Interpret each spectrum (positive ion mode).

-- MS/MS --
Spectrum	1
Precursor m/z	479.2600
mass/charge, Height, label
110.062, 59, 
145.046, 61, C4H10NaO4+
177.062, 93, 
185.075, 109, 
223.088, 64, 
251.123, 999, C12H20NaO4+
252.125, 115, 
267.115, 72, 
268.078, 72, 
286.169, 61, 
301.054, 64, 
303.119, 72, C15H20NaO5+ loss of C9H20O3
309.025, 72, 
314.092, 64, 
321.092, 61, C14H18NaO7+ loss of C10H22O
326.104, 75, 
347.082, 61, 
391.122, 61, 
-> A weak lead: FA 12:2;O2, C12H20O4, [2M+Na]+. This ion alone may not settle the call. RT = 141 s

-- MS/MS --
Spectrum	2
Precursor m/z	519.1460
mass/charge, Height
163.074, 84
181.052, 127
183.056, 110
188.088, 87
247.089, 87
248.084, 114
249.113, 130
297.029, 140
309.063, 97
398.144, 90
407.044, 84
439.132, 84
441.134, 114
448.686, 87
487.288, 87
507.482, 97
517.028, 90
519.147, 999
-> Ion formula probably C23H28NaO12+. This ion alone may not settle the call. RT = 168 s

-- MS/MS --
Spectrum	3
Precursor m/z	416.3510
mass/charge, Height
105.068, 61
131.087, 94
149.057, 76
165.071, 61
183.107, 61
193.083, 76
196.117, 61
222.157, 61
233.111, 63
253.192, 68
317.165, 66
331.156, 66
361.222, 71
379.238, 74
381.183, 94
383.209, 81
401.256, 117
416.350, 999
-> Ion formula probably C27H46NO2+. RT = 209 s

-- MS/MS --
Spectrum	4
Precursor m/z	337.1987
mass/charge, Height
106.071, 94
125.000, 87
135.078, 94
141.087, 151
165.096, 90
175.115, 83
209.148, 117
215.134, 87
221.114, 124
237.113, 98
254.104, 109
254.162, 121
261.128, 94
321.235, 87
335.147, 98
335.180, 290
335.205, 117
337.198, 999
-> Ion formula probably C17H30NaO5+. This spectrum alone may not be enough to confirm it. RT = 221 s

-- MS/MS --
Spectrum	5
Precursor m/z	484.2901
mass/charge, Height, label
105.034, 261, C7H5O+
110.016, 57, 
119.085, 86, C9H11+
123.045, 77, C7H7O2+
133.086, 88, C6H13O3+
145.119, 112, 
163.126, 79, 
166.091, 57, 
177.089, 999, C11H13O2+
178.093, 132, 
221.138, 61, C10H21O5+
237.135, 59, 
345.228, 187, 
349.165, 202, 
350.168, 70, 
359.204, 108, C18H31O7+ loss of C7H11NO
407.326, 66, 
465.367, 72, 
-> Likely formula C25H38O8 ([M+NH4]+, ion C25H42NO8+). Class: Benzene and substituted derivatives. A better scan would help confirm this. RT = 386 s

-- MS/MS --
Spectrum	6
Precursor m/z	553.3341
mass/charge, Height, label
111.117, 45, C8H15+
117.091, 25, C6H13O2+
133.084, 268, C6H13O3+
134.088, 30, 
177.111, 182, C8H17O4+
178.111, 27, 
183.209, 98, C13H27+
184.211, 28, 
221.137, 106, C10H21O5+
227.237, 27, C15H31O+
271.258, 67, 
283.176, 43, C12H27O7+
315.288, 55, C19H39O3+
327.203, 37, C14H31O8+
371.228, 249, C16H35O9+ loss of C12H15Na
372.232, 72, 
509.405, 27, 
553.334, 999, precursor
-> Likely formula C28H50O9 ([M+Na]+, ion C28H50NaO9+). This ion alone may not settle the call. RT = 412 s

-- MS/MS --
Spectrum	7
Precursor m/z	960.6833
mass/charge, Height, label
113.056, 43, 
123.117, 40, C9H15+
131.076, 45, 
147.119, 40, 
175.144, 46, 
177.107, 43, 
213.097, 41, C7H17O7+
265.166, 64, 
309.276, 533, C20H37O2+
310.280, 244, 
311.286, 56, 
361.186, 40, C17H29O8+
687.207, 41, 
690.902, 46, 
943.655, 58, C52H96O12P+ loss of NH3
944.657, 86, C51H95NO12P+ loss of CH4
957.615, 43, 
960.682, 999, precursor
-> Ion formula probably C52H99NO12P+. This ion alone may not settle the call. RT = 454 s

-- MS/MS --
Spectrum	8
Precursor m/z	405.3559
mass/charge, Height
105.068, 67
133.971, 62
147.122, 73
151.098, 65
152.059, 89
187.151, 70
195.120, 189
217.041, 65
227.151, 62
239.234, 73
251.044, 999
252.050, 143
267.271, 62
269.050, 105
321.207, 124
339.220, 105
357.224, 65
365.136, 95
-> Ion formula probably C23H49O5+. A better scan would help confirm this. Some main peaks are unassigned, so the spectrum may be mixed. RT = 464 s

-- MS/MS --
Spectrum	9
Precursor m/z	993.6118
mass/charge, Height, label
109.102, 60, C8H13+
191.102, 63, C10H16NaO2+
203.117, 63, 
255.167, 71, C16H24NaO+
261.147, 60, 
265.085, 66, 
281.241, 71, C16H34NaO2+
423.192, 95, 
481.278, 137, 
535.321, 150, 
536.314, 100, 
537.337, 63, 
569.263, 84, 
681.373, 113, 
881.481, 160, C44H74NaO16+ loss of C8H16
989.671, 84, 
990.675, 92, 
993.611, 999, precursor
-> Likely formula C52H90O16 ([M+Na]+, ion C52H90NaO16+). A better scan would help confirm this. RT = 547 s

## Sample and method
Organism: Homo sapiens
Mass spectrometer: maXis
Material: skin swab
Study: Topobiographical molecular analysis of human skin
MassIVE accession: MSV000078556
